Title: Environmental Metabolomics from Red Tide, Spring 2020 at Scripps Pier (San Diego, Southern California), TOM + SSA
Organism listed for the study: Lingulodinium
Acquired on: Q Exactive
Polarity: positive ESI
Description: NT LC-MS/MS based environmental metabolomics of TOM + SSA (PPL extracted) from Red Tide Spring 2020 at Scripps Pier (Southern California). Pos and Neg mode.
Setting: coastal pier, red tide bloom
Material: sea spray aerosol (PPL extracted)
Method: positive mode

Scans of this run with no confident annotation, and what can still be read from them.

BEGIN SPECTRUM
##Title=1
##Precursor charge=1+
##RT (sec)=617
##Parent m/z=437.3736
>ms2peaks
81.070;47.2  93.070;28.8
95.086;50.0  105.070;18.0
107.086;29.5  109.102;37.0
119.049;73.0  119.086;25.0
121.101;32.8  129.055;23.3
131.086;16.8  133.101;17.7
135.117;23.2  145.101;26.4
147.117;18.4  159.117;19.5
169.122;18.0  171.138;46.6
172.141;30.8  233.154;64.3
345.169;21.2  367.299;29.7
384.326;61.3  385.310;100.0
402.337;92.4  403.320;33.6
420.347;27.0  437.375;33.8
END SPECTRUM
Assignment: Ranked ion formulas (unconfirmed): C26H49N2O3+ 0.95. The first would be C26H48N2O3 as [M+H]+. If C26H49N2O3+: fragments: 402.337 C26H44NO2+, 233.154 C15H21O2+, 171.138 C10H19O2+, 169.122 C10H17O2+, 159.117 C12H15+, 147.117 C11H15+, 145.101 C11H13+, 135.117 C10H15+, 133.101 C10H13+, 131.086 C10H11+, 129.055 C6H9O3+, 119.086 C9H11+, 119.049 C8H7O+, 109.102 C8H13+, 107.086 C8H11+, 105.070 C8H9+, 95.086 C7H11+, 93.070 C7H9+, 81.070 C6H9+.

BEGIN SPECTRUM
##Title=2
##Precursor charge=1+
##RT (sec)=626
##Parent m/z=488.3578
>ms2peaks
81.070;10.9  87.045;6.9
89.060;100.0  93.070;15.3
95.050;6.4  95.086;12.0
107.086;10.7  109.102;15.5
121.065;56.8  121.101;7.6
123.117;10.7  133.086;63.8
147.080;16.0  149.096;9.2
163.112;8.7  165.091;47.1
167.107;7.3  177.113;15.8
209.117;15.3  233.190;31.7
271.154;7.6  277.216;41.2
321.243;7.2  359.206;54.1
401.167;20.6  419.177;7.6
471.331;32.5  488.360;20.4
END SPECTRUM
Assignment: [M+NH4]+ of C26H46O7; best candidate, uncertain: CC(C)(C)CC(C)(C)c1ccc(OCCOCCOCCOCCOCCOCCO)cc1.
Peak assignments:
m/z 488.360 precursor
m/z 233.190 C16H25O+
m/z 209.117 C12H17O3+
m/z 167.107 C10H15O2+
m/z 165.091 C10H13O2+
m/z 163.112 C11H15O+
m/z 149.096 C10H13O+
m/z 147.080 C10H11O+
m/z 123.117 C9H15+
m/z 121.065 C8H9O+
m/z 109.102 C8H13+
m/z 107.086 C8H11+
m/z 95.086 C7H11+
m/z 95.050 C6H7O+
m/z 93.070 C7H9+
m/z 87.045 C4H7O2+
m/z 81.070 C6H9+
Ranked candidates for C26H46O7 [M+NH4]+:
0.51 CC(C)(C)CC(C)(C)c1ccc(OCCOCCOCCOCCOCCOCCO)cc1
0.49 not listed

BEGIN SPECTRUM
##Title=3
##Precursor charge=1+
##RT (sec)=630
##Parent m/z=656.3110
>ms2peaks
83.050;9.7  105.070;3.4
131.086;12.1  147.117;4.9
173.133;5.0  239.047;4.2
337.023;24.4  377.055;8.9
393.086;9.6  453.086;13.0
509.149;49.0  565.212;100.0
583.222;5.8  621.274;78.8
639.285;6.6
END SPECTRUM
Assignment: By mass alone: 131.086 C10H11+, 83.050 C5H7O+.

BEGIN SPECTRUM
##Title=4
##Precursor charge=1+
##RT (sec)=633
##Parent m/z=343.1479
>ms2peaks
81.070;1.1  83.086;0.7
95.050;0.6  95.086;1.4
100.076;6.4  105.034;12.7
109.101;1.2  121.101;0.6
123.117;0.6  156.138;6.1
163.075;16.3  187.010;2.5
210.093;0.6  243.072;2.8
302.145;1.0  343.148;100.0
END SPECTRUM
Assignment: Ranked ion formulas (unconfirmed): C19H23N2O2S+ 0.51. The first would be C19H22N2O2S as [M+H]+. If C19H23N2O2S+: fragments: 163.075 C10H11O2+, 156.138 C9H18NO+, 109.101 C8H13+, 105.034 C7H5O+, 100.076 C5H10NO+, 95.086 C7H11+, 83.086 C6H11+, 81.070 C6H9+.

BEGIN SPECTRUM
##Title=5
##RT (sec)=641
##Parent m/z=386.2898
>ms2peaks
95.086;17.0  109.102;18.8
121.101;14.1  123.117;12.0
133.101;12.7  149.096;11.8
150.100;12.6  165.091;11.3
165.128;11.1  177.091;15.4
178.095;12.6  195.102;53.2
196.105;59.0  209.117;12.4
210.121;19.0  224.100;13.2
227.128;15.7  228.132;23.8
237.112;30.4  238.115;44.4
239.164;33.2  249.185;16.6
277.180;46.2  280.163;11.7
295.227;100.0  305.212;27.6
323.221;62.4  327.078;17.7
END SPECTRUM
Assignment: Tentative composition C21H40NO5+.

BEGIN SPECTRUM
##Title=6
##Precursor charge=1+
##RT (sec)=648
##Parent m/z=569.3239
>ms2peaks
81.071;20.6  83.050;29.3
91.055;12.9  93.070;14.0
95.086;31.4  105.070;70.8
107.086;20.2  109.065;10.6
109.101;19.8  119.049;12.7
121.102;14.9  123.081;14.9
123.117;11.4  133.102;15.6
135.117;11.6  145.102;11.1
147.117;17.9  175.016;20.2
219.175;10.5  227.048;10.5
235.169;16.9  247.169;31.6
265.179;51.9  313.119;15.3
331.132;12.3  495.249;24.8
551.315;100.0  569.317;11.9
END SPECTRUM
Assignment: Neutral losses: H2O to 551.315. By mass alone: 147.117 C11H15+, 145.102 C11H13+, 135.117 C10H15+, 133.102 C10H13+, 123.117 C9H15+, 109.101 C8H13+, 109.065 C7H9O+, 107.086 C8H11+, 105.070 C8H9+, 95.086 C7H11+, 93.070 C7H9+, 91.055 C7H7+, 83.050 C5H7O+, 81.071 C6H9+.

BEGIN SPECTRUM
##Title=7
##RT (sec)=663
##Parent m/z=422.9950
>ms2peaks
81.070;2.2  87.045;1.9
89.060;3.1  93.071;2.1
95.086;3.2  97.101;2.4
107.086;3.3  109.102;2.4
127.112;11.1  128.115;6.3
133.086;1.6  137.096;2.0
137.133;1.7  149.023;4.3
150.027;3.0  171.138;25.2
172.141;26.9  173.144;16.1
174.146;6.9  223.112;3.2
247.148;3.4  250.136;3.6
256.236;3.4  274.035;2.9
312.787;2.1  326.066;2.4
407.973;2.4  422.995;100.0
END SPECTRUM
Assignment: By mass alone: 149.023 C8H5O3+, 137.133 C10H17+, 127.112 C8H15O+, 109.102 C8H13+, 107.086 C8H11+, 97.101 C7H13+, 95.086 C7H11+, 89.060 C4H9O2+, 87.045 C4H7O2+, 81.070 C6H9+. Possible markers: 149.023 (phthalate).

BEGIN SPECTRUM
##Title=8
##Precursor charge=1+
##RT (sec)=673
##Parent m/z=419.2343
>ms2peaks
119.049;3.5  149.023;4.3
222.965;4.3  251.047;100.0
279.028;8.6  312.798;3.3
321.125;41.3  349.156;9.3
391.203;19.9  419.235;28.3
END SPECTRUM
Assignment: C24H36O4P+; most likely C24H35O4P as [M+H]+. No structure assigned.
Peak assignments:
m/z 419.235 precursor
m/z 349.156 C19H26O4P+ (C5H10 lost)
m/z 251.047 C12H12O4P+
Ranked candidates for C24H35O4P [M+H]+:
0.46 dodecyl diphenyl phosphate, CCCCCCCCCCCCOP(=O)(Oc1ccccc1)Oc1ccccc1
0.17 10-methylundecyl diphenyl phosphate, CC(C)CCCCCCCCCOP(=O)(Oc1ccccc1)Oc1ccccc1
0.37 not listed

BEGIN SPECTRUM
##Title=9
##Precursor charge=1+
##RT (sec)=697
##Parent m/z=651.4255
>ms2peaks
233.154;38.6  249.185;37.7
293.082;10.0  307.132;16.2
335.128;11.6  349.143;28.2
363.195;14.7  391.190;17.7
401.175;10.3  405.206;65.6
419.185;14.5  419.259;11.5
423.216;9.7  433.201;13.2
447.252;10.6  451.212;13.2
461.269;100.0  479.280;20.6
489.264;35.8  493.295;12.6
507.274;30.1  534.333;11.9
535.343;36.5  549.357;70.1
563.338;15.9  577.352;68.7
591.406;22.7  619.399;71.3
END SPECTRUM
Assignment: Neutral losses: C2H4O2 to 591.406.

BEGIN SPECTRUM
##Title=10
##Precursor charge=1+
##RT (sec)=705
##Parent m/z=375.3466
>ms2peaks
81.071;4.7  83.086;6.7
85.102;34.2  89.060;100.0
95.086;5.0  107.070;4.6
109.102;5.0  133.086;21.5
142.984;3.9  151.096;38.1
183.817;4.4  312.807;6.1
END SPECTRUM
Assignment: [M+H]+ of C22H46O4; probably 2-[2-(2-hexadecoxyethoxy)ethoxy]ethanol, CCCCCCCCCCCCCCCCOCCOCCOCCO or a near isomer.
Peak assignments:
m/z 151.096 C6H15O4+
m/z 109.102 C8H13+
m/z 107.070 C4H11O3+
m/z 95.086 C7H11+
m/z 85.102 C6H13+
m/z 83.086 C6H11+
m/z 81.071 C6H9+
Ranked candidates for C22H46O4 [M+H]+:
0.70 2-[2-(2-hexadecoxyethoxy)ethoxy]ethanol, CCCCCCCCCCCCCCCCOCCOCCOCCO
0.30 not listed

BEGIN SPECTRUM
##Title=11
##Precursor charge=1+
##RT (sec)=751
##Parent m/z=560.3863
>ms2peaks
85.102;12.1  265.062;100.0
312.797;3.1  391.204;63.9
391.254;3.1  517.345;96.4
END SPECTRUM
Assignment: Ranked ion formulas (unconfirmed): C33H55NO4P+ 0.43. By mass alone: 85.102 C6H13+.

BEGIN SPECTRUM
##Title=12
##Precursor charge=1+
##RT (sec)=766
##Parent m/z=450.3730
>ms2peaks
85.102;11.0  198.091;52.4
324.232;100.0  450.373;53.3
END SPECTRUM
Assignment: Tentative composition C31H48NO+.
Peak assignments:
m/z 450.373 precursor
m/z 324.232 C22H30NO+
m/z 198.091 C13H12NO+
m/z 85.102 C6H13+
Ranked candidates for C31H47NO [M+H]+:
0.04 1-(4-nonoxyphenyl)-N-(4-nonylphenyl)methanimine, CCCCCCCCCOc1ccc(C=Nc2ccc(CCCCCCCCC)cc2)cc1
0.03 CC(C)CC(C)CC(C)c1ccc2c(c1)COc1cc(C(C)CC(C)CC(C)C)ccc1N2
0.03 CCCCCCC(C)(C)c1ccc(N(C=O)c2ccc(C(C)(C)CCCCCC)cc2)cc1 (in silico)
0.90 not listed
